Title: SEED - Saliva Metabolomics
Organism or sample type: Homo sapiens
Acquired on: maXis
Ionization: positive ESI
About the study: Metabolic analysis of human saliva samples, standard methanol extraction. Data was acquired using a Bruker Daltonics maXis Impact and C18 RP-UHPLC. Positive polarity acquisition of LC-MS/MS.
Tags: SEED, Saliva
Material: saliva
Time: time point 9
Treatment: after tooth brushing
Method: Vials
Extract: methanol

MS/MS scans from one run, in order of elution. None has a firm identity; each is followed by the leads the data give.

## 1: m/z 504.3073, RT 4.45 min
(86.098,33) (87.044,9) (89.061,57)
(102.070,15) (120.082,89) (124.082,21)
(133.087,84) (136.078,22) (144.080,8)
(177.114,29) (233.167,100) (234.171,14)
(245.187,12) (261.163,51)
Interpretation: Peaks explained: 261.163 C20H21+, 233.167 C14H21N2O+, 120.082 C8H10N+. Best ion formula, uncertain: C27H42N3O6+. Estimated probability 0.52.

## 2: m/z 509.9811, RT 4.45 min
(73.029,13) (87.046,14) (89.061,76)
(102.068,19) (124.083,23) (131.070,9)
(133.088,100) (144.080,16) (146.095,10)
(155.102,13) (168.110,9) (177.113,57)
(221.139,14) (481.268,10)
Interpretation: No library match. Formula: undetermined. Low-mass fragments fit 89.061 C4H9O2+, 87.046 C4H7O2+, 73.029 C3H5O2+.

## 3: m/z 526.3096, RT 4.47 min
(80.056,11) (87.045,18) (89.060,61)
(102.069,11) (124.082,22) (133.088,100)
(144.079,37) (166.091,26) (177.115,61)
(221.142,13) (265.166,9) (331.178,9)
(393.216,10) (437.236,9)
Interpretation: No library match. Formula: undetermined. Low-mass fragments fit 89.060 C4H9O2+, 87.045 C4H7O2+.

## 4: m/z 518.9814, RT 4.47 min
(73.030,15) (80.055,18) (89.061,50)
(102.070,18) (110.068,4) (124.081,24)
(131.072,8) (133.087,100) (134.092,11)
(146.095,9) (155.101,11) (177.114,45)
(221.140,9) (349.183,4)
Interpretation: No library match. Formula: undetermined. Low-mass fragments fit 89.061 C4H9O2+, 73.030 C3H5O2+.

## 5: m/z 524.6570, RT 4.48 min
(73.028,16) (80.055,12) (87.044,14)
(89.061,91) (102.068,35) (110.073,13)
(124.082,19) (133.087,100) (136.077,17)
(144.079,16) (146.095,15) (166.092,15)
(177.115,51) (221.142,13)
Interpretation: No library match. Formula: undetermined. Low-mass fragments fit 89.061 C4H9O2+, 87.044 C4H7O2+, 73.028 C3H5O2+.

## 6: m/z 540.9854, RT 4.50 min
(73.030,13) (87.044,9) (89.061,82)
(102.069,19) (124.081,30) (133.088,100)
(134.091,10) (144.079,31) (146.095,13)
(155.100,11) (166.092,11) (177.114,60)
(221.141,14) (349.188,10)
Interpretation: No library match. Formula: undetermined. Low-mass fragments fit 89.061 C4H9O2+, 87.044 C4H7O2+, 73.030 C3H5O2+.

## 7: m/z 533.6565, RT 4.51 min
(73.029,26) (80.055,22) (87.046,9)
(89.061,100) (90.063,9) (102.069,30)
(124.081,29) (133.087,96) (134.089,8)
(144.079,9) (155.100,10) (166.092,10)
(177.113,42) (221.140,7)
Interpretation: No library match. Formula: undetermined. Low-mass fragments fit 89.061 C4H9O2+, 73.029 C3H5O2+.

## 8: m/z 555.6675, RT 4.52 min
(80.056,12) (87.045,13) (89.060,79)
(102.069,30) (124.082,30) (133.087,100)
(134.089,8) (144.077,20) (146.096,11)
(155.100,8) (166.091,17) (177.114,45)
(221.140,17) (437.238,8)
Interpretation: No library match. Formula: undetermined. Low-mass fragments fit 89.060 C4H9O2+, 87.045 C4H7O2+.

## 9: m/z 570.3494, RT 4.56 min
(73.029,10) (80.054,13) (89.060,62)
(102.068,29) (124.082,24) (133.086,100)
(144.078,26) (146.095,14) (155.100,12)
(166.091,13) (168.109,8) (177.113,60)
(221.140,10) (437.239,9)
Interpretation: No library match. Formula: undetermined. Low-mass fragments fit 89.060 C4H9O2+, 73.029 C3H5O2+.

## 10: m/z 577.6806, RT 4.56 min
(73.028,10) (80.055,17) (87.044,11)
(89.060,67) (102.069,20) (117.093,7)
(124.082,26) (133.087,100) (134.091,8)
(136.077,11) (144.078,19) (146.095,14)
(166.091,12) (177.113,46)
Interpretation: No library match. Formula: undetermined. Low-mass fragments fit 89.060 C4H9O2+, 87.044 C4H7O2+, 73.028 C3H5O2+.

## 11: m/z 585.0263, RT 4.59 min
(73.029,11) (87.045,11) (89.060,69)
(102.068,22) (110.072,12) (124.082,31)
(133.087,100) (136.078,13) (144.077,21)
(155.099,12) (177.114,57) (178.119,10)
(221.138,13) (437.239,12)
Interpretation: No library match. Formula: undetermined. Low-mass fragments fit 89.060 C4H9O2+, 87.045 C4H7O2+, 73.029 C3H5O2+.

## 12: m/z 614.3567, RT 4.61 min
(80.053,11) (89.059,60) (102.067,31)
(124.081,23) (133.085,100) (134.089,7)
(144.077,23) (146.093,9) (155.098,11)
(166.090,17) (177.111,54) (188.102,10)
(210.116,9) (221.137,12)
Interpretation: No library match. Formula: undetermined. Low-mass fragments fit 89.059 C4H9O2+.

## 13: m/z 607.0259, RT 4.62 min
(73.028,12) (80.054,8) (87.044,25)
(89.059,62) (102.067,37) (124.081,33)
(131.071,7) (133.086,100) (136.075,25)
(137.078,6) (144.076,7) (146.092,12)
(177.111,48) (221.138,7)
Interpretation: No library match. Formula: undetermined. Low-mass fragments fit 89.059 C4H9O2+, 87.044 C4H7O2+, 73.028 C3H5O2+.

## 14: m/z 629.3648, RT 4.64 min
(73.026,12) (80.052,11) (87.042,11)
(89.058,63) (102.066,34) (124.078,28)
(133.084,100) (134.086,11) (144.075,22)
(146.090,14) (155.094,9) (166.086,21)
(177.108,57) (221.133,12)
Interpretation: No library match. Formula: undetermined. Low-mass fragments fit 124.078 C7H10NO+, 102.066 C3H8N3O+.

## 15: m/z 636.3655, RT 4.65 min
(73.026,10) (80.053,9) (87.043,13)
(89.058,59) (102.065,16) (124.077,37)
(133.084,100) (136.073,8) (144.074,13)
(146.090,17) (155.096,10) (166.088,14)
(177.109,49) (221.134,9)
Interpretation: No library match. Formula: undetermined. Low-mass fragments fit 124.077 C7H10NO+, 102.065 C3H8N3O+.

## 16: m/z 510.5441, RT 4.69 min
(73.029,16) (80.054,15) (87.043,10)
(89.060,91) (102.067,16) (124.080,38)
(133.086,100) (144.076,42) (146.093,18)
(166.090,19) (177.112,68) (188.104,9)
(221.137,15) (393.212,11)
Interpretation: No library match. Formula: undetermined. Low-mass fragments fit 144.076 C5H10N3O2+, 89.060 C4H9O2+, 73.029 C3H5O2+.

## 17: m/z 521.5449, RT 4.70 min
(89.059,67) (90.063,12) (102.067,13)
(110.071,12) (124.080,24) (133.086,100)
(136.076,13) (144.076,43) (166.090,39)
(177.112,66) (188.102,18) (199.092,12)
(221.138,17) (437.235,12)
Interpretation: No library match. Formula: undetermined. Low-mass fragments fit 89.059 C4H9O2+.

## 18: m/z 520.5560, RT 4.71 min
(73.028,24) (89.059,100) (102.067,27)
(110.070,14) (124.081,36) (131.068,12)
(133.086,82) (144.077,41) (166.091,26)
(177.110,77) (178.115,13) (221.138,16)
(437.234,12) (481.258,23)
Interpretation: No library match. Formula: undetermined. Low-mass fragments fit 89.059 C4H9O2+, 73.028 C3H5O2+.

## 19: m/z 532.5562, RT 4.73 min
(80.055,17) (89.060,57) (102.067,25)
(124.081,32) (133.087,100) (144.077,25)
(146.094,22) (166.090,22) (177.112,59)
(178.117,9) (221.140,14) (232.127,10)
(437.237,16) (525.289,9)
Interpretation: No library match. Formula: undetermined. Low-mass fragments fit 89.060 C4H9O2+.

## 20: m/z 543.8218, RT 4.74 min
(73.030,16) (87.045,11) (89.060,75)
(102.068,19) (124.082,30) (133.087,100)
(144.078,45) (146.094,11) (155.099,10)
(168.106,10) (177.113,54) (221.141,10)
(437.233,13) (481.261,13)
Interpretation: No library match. Formula: undetermined. Low-mass fragments fit 89.060 C4H9O2+, 87.045 C4H7O2+, 73.030 C3H5O2+.

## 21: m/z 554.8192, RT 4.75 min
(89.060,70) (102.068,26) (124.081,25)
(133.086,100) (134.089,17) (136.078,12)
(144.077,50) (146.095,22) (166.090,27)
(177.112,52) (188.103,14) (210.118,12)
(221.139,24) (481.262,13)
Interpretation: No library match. Formula: undetermined. Low-mass fragments fit 89.060 C4H9O2+.

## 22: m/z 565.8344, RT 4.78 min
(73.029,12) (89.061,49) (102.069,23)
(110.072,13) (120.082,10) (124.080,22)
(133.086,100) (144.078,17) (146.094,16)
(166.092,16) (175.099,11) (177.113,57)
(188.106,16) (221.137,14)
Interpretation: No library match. Formula: undetermined. Low-mass fragments fit 120.082 C8H10N+, 89.061 C4H9O2+, 73.029 C3H5O2+.

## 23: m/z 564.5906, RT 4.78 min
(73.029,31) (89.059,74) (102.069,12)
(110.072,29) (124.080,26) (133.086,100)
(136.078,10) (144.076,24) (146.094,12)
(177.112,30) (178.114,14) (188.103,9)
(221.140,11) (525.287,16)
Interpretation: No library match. Formula: undetermined. Low-mass fragments fit 144.076 C5H10N3O2+, 89.059 C4H9O2+, 73.029 C3H5O2+.

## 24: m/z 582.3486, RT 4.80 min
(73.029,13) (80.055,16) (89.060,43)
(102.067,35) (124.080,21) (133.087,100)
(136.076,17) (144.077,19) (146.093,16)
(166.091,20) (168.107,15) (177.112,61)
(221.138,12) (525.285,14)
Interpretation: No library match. Formula: undetermined. Low-mass fragments fit 89.060 C4H9O2+, 73.029 C3H5O2+.

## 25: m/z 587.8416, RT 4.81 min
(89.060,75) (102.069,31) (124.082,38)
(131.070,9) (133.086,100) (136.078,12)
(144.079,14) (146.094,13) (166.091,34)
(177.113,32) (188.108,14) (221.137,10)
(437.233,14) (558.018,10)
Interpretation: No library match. Formula: undetermined. Low-mass fragments fit 89.060 C4H9O2+.

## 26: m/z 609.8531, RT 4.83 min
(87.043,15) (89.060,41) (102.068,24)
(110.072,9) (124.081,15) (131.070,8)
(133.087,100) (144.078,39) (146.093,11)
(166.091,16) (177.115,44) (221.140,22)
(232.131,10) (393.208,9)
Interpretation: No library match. Formula: undetermined. Low-mass fragments fit 89.060 C4H9O2+, 87.043 C4H7O2+.

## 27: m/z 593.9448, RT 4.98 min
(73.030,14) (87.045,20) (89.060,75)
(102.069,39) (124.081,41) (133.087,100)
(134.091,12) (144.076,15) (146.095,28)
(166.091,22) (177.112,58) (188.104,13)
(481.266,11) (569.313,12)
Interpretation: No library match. Formula: undetermined. Low-mass fragments fit 89.060 C4H9O2+, 87.045 C4H7O2+.

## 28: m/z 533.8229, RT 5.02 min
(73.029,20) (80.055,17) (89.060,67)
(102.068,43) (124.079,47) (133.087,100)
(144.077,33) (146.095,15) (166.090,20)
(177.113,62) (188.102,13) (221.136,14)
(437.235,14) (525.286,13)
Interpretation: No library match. Formula: undetermined. Low-mass fragments fit 89.060 C4H9O2+, 73.029 C3H5O2+.

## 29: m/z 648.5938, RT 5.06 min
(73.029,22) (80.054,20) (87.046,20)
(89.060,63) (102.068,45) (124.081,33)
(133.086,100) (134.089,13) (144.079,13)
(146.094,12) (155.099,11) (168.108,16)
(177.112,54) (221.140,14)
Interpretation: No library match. Formula: undetermined. Low-mass fragments fit 89.060 C4H9O2+, 87.046 C4H7O2+, 73.029 C3H5O2+.
